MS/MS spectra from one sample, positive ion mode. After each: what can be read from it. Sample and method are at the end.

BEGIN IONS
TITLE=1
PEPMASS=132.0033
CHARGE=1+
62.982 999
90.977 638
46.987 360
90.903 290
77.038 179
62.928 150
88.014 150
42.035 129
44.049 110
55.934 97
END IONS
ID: Likely salt cluster ion: C3H4NO2Na2+. Confidence 0.97. Elutes at 443 s.

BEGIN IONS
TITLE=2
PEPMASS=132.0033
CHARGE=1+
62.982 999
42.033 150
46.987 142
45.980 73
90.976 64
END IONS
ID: Likely inorganic or metal-containing ion. Confidence 0.80. Elutes at 462 s.

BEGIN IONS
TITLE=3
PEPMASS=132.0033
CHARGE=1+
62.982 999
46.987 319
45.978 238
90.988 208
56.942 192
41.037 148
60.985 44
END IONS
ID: Likely inorganic or metal-containing ion. Confidence 0.80. Elutes at 444 s.

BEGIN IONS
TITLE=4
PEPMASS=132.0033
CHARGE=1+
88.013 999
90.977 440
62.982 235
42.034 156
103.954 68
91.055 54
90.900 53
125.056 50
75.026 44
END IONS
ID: Likely inorganic or metal-containing ion. This scan alone may not settle the call. Confidence 0.78. Elutes at 459 s.

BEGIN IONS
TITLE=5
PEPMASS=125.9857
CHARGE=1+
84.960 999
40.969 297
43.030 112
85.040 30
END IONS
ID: Likely inorganic or metal-containing ion. This scan alone may not settle the call. Confidence 0.77. Elutes at 458 s.

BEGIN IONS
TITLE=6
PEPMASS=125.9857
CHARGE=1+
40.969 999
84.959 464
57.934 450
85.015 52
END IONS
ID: Likely inorganic or metal-containing ion. This scan alone may not settle the call. Confidence 0.68. Elutes at 460 s.

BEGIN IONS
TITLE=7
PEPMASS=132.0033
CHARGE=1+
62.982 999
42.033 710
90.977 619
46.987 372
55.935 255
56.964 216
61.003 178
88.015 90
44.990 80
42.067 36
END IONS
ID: Likely inorganic or metal-containing ion. Confidence 0.80. Elutes at 448 s.

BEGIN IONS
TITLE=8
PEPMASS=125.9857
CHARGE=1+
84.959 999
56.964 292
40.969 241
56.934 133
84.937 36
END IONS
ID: Likely inorganic or metal-containing ion. Confidence 0.80. Elutes at 448 s.

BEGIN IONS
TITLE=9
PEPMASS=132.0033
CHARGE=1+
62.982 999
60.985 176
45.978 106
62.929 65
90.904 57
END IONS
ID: Likely inorganic or metal-containing ion. Confidence 0.80. Elutes at 463 s.

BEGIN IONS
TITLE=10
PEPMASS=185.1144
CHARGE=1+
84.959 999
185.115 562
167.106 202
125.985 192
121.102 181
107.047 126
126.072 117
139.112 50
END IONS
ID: Likely inorganic or metal-containing ion. This scan alone may not settle the call. Confidence 0.78. Elutes at 447 s.

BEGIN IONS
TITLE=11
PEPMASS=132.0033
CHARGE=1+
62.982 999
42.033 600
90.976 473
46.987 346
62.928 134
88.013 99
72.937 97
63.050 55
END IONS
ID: Likely inorganic or metal-containing ion. Confidence 0.80. Elutes at 463 s.

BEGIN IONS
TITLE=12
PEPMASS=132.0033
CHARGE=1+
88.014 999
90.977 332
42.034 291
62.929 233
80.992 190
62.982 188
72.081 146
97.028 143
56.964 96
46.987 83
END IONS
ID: Likely inorganic or metal-containing ion. This scan alone may not settle the call. Confidence 0.78. Elutes at 466 s.

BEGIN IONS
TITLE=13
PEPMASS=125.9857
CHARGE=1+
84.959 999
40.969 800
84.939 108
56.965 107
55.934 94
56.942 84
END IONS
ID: Likely inorganic or metal-containing ion. Confidence 0.80. Elutes at 460 s.

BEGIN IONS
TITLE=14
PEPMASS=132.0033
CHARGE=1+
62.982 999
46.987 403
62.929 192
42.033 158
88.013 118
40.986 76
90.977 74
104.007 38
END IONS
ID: Likely inorganic or metal-containing ion. Confidence 0.80. Elutes at 445 s.

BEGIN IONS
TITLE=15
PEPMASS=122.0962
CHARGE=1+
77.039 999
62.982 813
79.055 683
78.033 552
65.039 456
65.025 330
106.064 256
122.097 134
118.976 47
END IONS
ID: Tentatively 2,4,6-Trimethylpyridine, Cc1cc(C)nc(C)c1 (C8H11N, [M+H]+). Likely class: Pyridines and derivatives. Confidence 0.64. Elutes at 466 s.
Possible structures for C8H11N [M+H]+ (probability): 2,4,6-Trimethylpyridine, Cc1cc(C)nc(C)c1 (64%); other (36%)
Annotated peaks: 65.025 C4H3N+•; 65.039 C5H5+ (C3H7N lost); 77.039 C6H5+ (C2H7N lost); 78.033 C5H4N+ (C3H8 lost); 79.055 C6H7+ (C2H5N lost); 122.097 C8H12N+ (precursor)

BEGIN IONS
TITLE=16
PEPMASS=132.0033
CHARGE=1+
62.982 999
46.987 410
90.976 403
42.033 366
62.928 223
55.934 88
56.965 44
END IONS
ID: Likely inorganic or metal-containing ion. Confidence 0.80. Elutes at 466 s.

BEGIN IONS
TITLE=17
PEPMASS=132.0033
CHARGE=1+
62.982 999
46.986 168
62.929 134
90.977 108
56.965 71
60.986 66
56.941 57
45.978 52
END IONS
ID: Likely inorganic or metal-containing ion. Confidence 0.80. Elutes at 465 s.

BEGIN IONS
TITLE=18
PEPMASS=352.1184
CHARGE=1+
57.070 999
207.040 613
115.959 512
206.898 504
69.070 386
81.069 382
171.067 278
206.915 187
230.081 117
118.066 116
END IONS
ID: Small ions: 81.069 C6H9+, 69.070 C5H9+, 57.070 C4H9+. Formula: undetermined. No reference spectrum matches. Elutes at 447 s.

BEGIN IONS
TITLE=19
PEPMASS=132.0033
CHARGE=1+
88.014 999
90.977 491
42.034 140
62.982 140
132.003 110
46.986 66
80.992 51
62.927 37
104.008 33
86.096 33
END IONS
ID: Likely inorganic or metal-containing ion. This scan alone may not settle the call. Confidence 0.78. Elutes at 450 s.

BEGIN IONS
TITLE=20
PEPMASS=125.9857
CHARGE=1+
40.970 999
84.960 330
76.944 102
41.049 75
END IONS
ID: Likely inorganic or metal-containing ion. This scan alone may not settle the call. Confidence 0.76. Elutes at 448 s.

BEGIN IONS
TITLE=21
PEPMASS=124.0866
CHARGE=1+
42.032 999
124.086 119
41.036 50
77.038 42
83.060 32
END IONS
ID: Composition C6H10N3+; not identified further. This scan alone may not settle the call. Elutes at 450 s.

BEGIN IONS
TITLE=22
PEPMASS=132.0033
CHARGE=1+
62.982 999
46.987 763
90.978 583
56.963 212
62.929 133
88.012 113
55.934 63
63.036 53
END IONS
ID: Likely inorganic or metal-containing ion. Confidence 0.80. Elutes at 446 s.

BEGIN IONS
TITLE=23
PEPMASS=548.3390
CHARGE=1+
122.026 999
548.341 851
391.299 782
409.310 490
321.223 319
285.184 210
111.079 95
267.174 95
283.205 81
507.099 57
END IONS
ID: Ion C31H50NO5S+, likely [M+H]+ of C31H49NO5S; structure open. Likely class: Steroids and steroid derivatives. Confidence 0.88. Elutes at 468 s.
Annotated peaks: 111.079 C7H11O+; 122.026 C3H8NO2S+; 267.174 C19H23O+; 283.205 C20H27O+; 285.184 C19H25O2+; 391.299 C28H39O+; 409.310 C28H41O2+; 548.341 C31H50NO5S+ (precursor)

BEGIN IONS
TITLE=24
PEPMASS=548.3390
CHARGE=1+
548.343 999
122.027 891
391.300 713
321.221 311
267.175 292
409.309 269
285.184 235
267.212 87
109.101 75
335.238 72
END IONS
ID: Ion C31H50NO5S+, likely [M+H]+ of C31H49NO5S; structure open. Confidence 0.89. Elutes at 465 s.
Annotated peaks: 109.101 C8H13+; 122.027 C3H8NO2S+; 267.175 C19H23O+; 267.212 C17H31S+; 285.184 C19H25O2+; 321.221 C23H29O+; 409.309 C28H41O2+; 548.343 C31H50NO5S+ (precursor)

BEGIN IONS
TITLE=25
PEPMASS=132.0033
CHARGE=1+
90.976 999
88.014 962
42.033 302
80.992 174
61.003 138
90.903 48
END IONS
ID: Likely inorganic or metal-containing ion. This scan alone may not settle the call. Confidence 0.78. Elutes at 461 s.

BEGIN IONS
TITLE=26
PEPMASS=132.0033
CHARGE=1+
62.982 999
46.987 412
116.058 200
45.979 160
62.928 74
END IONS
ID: Likely inorganic or metal-containing ion. Confidence 0.80. Elutes at 450 s.

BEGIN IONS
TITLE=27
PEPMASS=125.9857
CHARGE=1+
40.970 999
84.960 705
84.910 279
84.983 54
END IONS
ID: Likely inorganic or metal-containing ion. This scan alone may not settle the call. Confidence 0.75. Elutes at 464 s.

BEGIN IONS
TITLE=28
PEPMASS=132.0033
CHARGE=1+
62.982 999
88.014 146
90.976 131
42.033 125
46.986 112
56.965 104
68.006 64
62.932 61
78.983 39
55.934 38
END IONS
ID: Likely inorganic or metal-containing ion. Confidence 0.80. Elutes at 450 s.

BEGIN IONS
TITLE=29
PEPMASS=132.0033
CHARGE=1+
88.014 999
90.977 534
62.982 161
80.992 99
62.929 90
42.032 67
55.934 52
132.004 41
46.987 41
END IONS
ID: Likely inorganic or metal-containing ion. This scan alone may not settle the call. Confidence 0.78. Elutes at 463 s.

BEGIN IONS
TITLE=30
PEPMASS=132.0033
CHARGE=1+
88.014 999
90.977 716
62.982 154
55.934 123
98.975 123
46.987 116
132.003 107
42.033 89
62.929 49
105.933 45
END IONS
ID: Likely salt cluster ion: C3H4NO2Na2+. This scan alone may not settle the call. Confidence 0.95. Elutes at 443 s.

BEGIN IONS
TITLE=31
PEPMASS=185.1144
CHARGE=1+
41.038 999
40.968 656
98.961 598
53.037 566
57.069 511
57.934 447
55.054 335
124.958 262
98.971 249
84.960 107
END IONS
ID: Likely inorganic or metal-containing ion. This scan alone may not settle the call. Confidence 0.78. Elutes at 447 s.

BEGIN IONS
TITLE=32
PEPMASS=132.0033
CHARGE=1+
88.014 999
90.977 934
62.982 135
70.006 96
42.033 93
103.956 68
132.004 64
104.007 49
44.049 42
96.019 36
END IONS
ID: Likely salt cluster ion: C3H4NO2Na2+. This scan alone may not settle the call. Confidence 0.95. Elutes at 446 s.

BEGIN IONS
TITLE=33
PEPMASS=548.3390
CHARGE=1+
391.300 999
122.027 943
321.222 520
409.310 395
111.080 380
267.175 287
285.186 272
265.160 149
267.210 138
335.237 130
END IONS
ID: Ion C31H50NO5S+, likely [M+H]+ of C31H49NO5S; structure open. Likely class: Steroids and steroid derivatives. Confidence 0.87. Elutes at 465 s.
Annotated peaks: 111.080 C7H11O+; 122.027 C3H8NO2S+; 267.175 C19H23O+; 267.210 C20H27+; 285.186 C19H25O2+; 335.237 C24H31O+

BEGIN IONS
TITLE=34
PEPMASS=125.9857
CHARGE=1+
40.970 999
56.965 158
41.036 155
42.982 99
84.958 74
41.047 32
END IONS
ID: Likely inorganic or metal-containing ion. Confidence 0.80. Elutes at 449 s.

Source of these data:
Organism: Aspergillus section Flavi
Instrument: Agilent Quadrupole Time-of-Flight LC/MS
This injection: time: 7 days; extract: isopropanol:ethyl acetate (1:3) with 1% formic acid; material: agar culture plugs; medium: Czapek yeast agar (CYA)
Data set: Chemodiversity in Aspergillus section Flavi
